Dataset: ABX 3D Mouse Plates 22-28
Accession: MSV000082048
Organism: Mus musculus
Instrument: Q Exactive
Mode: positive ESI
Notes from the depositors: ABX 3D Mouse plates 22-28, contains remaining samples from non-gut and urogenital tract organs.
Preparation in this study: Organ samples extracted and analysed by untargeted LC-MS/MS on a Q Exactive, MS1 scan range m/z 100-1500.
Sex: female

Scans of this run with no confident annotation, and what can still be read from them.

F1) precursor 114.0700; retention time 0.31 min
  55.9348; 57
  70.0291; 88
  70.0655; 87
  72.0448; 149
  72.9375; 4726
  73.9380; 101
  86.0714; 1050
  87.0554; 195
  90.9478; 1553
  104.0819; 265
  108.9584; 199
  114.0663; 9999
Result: Unassigned.

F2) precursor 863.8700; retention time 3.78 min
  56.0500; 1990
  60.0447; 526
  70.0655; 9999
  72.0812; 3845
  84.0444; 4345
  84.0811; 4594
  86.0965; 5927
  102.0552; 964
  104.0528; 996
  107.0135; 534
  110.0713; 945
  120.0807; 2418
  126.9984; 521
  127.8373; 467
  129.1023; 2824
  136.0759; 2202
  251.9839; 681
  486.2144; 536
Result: By mass alone: 136.0759 C8H10NO+, 129.1023 C6H13N2O+, 120.0807 C8H10N+, 110.0713 C5H8N3+, 102.0552 C4H8NO2+, 86.0965 C5H12N+, 84.0811 C5H10N+, 84.0444 C4H6NO+, 72.0812 C4H10N+, 70.0655 C4H8N+, 60.0447 C2H6NO+, 56.0500 C3H6N+.

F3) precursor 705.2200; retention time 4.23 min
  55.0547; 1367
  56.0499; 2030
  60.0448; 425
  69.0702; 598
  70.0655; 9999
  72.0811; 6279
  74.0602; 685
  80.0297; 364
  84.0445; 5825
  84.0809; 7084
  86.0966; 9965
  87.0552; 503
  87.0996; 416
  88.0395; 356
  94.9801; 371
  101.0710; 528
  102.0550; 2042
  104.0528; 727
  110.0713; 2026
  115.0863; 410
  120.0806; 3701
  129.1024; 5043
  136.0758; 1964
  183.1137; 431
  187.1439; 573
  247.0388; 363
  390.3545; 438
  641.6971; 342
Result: By mass alone: 136.0758 C8H10NO+, 129.1024 C6H13N2O+, 120.0806 C8H10N+, 110.0713 C5H8N3+, 102.0550 C4H8NO2+, 101.0710 C4H9N2O+, 87.0552 C3H7N2O+, 86.0966 C5H12N+, 84.0809 C5H10N+, 84.0445 C4H6NO+, 74.0602 C3H8NO+, 72.0811 C4H10N+, 70.0655 C4H8N+, 69.0702 C5H9+, 56.0499 C3H6N+, 55.0547 C4H7+.

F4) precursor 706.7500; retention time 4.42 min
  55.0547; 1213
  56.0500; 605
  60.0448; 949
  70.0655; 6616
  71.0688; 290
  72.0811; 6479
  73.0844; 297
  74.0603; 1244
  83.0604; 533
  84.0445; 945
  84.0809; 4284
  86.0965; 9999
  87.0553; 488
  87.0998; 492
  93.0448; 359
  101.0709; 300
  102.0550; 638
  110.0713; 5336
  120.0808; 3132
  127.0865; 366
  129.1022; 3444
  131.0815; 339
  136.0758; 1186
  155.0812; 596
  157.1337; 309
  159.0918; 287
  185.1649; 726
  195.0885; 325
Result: By mass alone: 136.0758 C8H10NO+, 129.1022 C6H13N2O+, 120.0808 C8H10N+, 110.0713 C5H8N3+, 102.0550 C4H8NO2+, 86.0965 C5H12N+, 84.0809 C5H10N+, 84.0445 C4H6NO+, 83.0604 C4H7N2+, 74.0603 C3H8NO+, 72.0811 C4H10N+, 70.0655 C4H8N+, 60.0448 C2H6NO+, 56.0500 C3H6N+, 55.0547 C4H7+.

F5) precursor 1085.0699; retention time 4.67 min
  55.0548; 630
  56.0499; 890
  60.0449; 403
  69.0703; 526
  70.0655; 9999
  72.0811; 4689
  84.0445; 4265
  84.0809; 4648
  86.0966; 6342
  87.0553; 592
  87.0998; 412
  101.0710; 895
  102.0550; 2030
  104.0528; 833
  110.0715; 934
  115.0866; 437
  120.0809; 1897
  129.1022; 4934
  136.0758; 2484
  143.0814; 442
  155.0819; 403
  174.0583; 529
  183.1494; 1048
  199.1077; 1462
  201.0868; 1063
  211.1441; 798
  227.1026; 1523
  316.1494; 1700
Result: By mass alone: 136.0758 C8H10NO+, 120.0809 C8H10N+, 110.0715 C5H8N3+, 102.0550 C4H8NO2+, 101.0710 C4H9N2O+, 87.0553 C3H7N2O+, 86.0966 C5H12N+, 84.0809 C5H10N+, 84.0445 C4H6NO+, 72.0811 C4H10N+, 70.0655 C4H8N+, 69.0703 C5H9+, 56.0499 C3H6N+, 55.0548 C4H7+.

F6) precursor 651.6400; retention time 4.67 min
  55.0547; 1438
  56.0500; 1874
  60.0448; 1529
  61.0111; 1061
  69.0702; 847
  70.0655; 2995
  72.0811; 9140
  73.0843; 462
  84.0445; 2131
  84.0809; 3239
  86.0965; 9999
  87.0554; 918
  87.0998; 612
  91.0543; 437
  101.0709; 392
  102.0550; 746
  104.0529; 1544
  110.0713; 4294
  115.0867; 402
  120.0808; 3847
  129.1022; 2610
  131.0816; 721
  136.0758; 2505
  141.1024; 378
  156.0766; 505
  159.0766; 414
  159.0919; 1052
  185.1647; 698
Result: By mass alone: 159.0919 C10H11N2+, 156.0766 C6H10N3O2+, 136.0758 C8H10NO+, 131.0816 C5H11N2O2+, 129.1022 C6H13N2O+, 120.0808 C8H10N+, 110.0713 C5H8N3+, 102.0550 C4H8NO2+, 87.0554 C3H7N2O+, 86.0965 C5H12N+, 84.0809 C5H10N+, 84.0445 C4H6NO+, 72.0811 C4H10N+, 70.0655 C4H8N+, 69.0702 C5H9+, 60.0448 C2H6NO+, 56.0500 C3H6N+, 55.0547 C4H7+.

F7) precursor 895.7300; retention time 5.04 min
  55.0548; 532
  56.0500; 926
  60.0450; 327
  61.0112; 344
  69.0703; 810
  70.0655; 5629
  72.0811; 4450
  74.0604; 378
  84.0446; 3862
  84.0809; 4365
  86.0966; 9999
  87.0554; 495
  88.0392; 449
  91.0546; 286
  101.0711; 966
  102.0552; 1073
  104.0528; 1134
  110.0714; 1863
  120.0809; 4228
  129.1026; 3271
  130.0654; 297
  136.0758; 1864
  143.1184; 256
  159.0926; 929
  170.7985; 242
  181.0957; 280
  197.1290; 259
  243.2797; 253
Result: By mass alone: 136.0758 C8H10NO+, 129.1026 C6H13N2O+, 120.0809 C8H10N+, 110.0714 C5H8N3+, 102.0552 C4H8NO2+, 101.0711 C4H9N2O+, 86.0966 C5H12N+, 84.0809 C5H10N+, 84.0446 C4H6NO+, 72.0811 C4H10N+, 70.0655 C4H8N+, 69.0703 C5H9+, 56.0500 C3H6N+, 55.0548 C4H7+.

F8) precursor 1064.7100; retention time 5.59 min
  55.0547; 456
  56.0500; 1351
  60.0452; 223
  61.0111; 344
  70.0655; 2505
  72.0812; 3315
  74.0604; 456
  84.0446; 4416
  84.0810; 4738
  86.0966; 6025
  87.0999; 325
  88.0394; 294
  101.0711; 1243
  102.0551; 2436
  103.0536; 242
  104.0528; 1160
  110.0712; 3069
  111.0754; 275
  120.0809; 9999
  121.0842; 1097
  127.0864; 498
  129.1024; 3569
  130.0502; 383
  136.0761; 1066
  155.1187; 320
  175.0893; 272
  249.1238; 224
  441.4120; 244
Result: By mass alone: 136.0761 C8H10NO+, 129.1024 C6H13N2O+, 120.0809 C8H10N+, 110.0712 C5H8N3+, 102.0551 C4H8NO2+, 101.0711 C4H9N2O+, 86.0966 C5H12N+, 84.0810 C5H10N+, 84.0446 C4H6NO+, 72.0812 C4H10N+, 70.0655 C4H8N+, 56.0500 C3H6N+.
